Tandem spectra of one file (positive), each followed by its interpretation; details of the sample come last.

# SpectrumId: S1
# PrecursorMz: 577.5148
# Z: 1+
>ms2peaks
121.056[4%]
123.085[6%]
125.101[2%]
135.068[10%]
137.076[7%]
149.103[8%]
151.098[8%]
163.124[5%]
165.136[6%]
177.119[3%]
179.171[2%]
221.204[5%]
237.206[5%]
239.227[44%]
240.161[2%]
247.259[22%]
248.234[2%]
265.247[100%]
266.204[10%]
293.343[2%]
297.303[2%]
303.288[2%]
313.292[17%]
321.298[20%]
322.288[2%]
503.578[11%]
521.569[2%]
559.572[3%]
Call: Best ion formula, uncertain: C37H69O4+. This scan alone may not settle the call. Retention 70.5 min.

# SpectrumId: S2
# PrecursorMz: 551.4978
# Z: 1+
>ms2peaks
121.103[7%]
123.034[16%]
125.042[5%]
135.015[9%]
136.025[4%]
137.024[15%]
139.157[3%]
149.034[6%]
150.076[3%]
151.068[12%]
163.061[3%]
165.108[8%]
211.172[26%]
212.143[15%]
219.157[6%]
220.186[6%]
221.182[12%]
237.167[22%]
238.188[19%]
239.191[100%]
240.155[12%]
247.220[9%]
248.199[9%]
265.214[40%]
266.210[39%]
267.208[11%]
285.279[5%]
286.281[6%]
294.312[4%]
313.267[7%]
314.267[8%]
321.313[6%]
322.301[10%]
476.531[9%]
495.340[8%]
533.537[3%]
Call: Best ion formula, uncertain: C35H67O4+. This scan alone may not settle the call. Retention 70.5 min.

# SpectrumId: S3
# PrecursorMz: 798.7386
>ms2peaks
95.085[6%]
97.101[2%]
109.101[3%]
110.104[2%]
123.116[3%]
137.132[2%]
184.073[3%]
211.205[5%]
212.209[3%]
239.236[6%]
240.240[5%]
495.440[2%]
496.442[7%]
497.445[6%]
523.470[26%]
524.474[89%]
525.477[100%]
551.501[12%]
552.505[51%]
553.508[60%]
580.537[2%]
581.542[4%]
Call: Best ion formula, uncertain: C49H98NO6+. The selected precursor is its M+2 isotope peak. Retention 70.5 min.

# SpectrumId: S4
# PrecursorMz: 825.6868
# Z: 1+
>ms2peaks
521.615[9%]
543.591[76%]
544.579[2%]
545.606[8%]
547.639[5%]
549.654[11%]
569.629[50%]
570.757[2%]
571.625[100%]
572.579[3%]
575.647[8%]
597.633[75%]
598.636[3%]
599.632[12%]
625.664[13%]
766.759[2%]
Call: Ion formula C51H94NaO6+; adduct and structure open. This scan alone may not settle the call. Retention 69.8 min.

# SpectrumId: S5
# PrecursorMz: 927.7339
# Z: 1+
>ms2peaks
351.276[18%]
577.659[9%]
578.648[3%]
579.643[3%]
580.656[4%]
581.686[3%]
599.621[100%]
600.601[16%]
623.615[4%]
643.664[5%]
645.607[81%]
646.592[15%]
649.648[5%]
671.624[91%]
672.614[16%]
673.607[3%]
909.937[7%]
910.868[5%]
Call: Ion formula C59H100NaO6+; adduct and structure open. This scan alone may not settle the call. Retention 70.3 min.

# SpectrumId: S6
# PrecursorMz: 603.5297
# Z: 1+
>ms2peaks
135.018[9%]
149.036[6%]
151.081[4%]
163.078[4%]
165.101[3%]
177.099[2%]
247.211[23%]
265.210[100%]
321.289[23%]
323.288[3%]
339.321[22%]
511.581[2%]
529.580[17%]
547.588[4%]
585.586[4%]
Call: Ion formula C39H71O4+; adduct and structure open. This scan alone may not settle the call. Some main peaks are unassigned, so the spectrum may be mixed. Retention 70.6 min.

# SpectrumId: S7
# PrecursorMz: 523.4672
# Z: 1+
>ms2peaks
95.085[58%] C7H11+
97.101[16%] C7H13+
109.101[41%] C8H13+
111.116[12%] C8H15+
123.116[23%] C9H15+
125.132[3%] C9H17+
137.132[11%] C10H17+
151.148[4%] C11H19+
165.163[1%]
193.194[3%] C14H25+
211.205[23%] C14H27O+
221.225[3%] C16H29+
239.236[15%] C16H31O+
523.470[100%] C33H63O4+ (precursor)
Call: Best ion formula, uncertain: C33H63O4+. Retention 70.6 min.

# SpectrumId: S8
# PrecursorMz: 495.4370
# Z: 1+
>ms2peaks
95.085[54%] C7H11+
97.101[14%] C7H13+
109.101[43%] C8H13+
111.116[10%] C8H15+
123.116[22%] C9H15+
125.132[2%]
137.132[9%] C10H17+
151.148[3%] C11H19+
165.163[4%] C12H21+
183.174[14%] C12H23O+
193.194[4%] C14H25+
211.205[20%] C14H27O+
221.226[1%]
239.236[6%] C16H31O+
327.077[2%]
383.139[14%]
439.202[23%]
495.438[100%] C31H59O4+ (precursor)
Call: Best ion formula, uncertain: C31H59O4+. Retention 69.7 min.

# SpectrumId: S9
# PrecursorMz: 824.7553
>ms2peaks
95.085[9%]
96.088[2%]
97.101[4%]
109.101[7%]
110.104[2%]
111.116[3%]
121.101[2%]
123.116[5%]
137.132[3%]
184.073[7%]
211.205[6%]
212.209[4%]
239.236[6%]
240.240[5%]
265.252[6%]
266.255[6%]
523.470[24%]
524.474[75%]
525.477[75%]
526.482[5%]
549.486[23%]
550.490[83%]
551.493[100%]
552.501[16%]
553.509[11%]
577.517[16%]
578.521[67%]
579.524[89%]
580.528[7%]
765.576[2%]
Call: Best ion formula, uncertain: C51H100NO6+. The selected precursor is its M+2 isotope peak. Retention 70.4 min.

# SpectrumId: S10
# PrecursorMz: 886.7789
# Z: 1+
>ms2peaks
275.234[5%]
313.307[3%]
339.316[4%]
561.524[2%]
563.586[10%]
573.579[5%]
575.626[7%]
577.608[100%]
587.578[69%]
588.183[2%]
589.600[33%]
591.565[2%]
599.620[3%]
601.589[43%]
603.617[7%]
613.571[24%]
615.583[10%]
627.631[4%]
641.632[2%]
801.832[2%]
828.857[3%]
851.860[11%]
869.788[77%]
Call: Best ion formula, uncertain: C56H104NO6+. Retention 70.4 min.

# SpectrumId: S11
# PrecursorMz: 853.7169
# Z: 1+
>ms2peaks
549.599[9%]
551.627[2%]
552.616[3%]
553.625[2%]
571.599[100%]
572.544[4%]
575.607[4%]
577.670[5%]
597.616[47%] C39H81O3+
599.611[43%] C42H79O+
600.577[2%]
603.642[4%]
625.622[35%] C42H82NaO+
Call: Ion formula C53H98NaO6+; adduct and structure open. Likely class: Glycerolipids. This scan alone may not settle the call. Confidence 0.92. Retention 70.6 min.

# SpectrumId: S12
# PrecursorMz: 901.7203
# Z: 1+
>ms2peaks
95.085[2%] C7H11+
97.101[1%]
109.101[1%] C8H13+
119.085[1%]
123.116[1%]
131.085[1%]
184.073[2%]
239.236[2%] C16H31O+
351.228[9%] C22H32NaO2+
352.232[1%]
551.501[15%]
552.505[4%]
573.484[11%]
574.487[3%]
595.470[1%]
602.514[1%]
617.451[2%] C39H62NaO4+
623.501[11%]
624.505[4%]
645.483[27%] C41H66NaO4+
646.486[8%]
651.532[1%]
673.513[2%] C43H70NaO4+
674.518[1%]
901.721[100%] C57H98NaO6+ (precursor)
Call: Best ion formula, uncertain: C57H98NaO6+. Retention 70.2 min.

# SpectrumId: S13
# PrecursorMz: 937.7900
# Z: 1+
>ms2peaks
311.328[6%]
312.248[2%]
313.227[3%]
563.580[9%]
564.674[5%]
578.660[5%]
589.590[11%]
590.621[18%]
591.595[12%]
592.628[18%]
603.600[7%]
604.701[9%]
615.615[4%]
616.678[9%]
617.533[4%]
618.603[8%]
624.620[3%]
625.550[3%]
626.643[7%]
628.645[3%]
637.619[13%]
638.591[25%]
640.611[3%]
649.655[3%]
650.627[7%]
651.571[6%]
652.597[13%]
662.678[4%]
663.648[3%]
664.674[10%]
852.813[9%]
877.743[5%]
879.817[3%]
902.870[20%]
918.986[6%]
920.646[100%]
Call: Best ion formula, uncertain: C59H105N2O6+. Another ion of the same compound would help confirm this. Retention 70.4 min.

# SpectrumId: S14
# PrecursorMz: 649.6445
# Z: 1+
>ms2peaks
91.053[12%] C7H7+
93.069[9%] C7H9+
95.085[100%] C7H11+
97.101[58%] C7H13+
99.116[6%] C7H15+
105.069[6%] C8H9+
107.085[7%] C8H11+
109.101[72%] C8H13+
111.116[21%] C8H15+
117.069[6%] C9H9+
119.085[5%] C9H11+
121.101[16%] C9H13+
123.116[39%] C9H15+
125.131[6%] C9H17+
131.085[7%] C10H11+
133.100[4%] C10H13+
135.116[8%] C10H15+
137.132[23%] C10H17+
145.101[5%] C11H13+
149.132[7%] C11H17+
151.148[6%] C11H19+
159.116[6%] C12H15+
225.242[4%]
239.237[15%] C16H31O+
257.247[18%] C16H33O2+
297.277[26%] C19H37O2+
340.356[7%]
387.383[5%] C24H51O3+
397.990[4%]
431.951[4%]
508.050[4%]
508.986[4%]
Call: Best ion formula, uncertain: C43H85O3+. Another ion of the same compound would help confirm this. Confidence 0.64. Retention 69.5 min.

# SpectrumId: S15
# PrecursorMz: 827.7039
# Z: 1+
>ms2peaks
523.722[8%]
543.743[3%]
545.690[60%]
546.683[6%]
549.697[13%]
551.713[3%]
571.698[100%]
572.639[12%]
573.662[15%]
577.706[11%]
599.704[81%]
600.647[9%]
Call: Ion formula C51H96NaO6+; adduct and structure open. This scan alone may not settle the call. Retention 70.5 min.

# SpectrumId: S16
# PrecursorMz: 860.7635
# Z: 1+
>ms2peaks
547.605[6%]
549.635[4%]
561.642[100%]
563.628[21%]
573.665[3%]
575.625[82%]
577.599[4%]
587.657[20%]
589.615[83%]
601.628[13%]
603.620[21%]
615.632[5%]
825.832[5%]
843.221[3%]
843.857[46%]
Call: Best ion formula, uncertain: C54H102NO6+. Retention 70.3 min.

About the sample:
Source: Homo sapiens
MS platform: LTQ Orbitrap Velos
Preparation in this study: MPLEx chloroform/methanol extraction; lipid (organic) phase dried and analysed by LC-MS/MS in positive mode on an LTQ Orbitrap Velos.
Sample: time: 7 hours; material: Calu-3 2B4 cells; method: lipidomics, positive mode; treatment: MERS-CoV delta4b mutant infection
Title: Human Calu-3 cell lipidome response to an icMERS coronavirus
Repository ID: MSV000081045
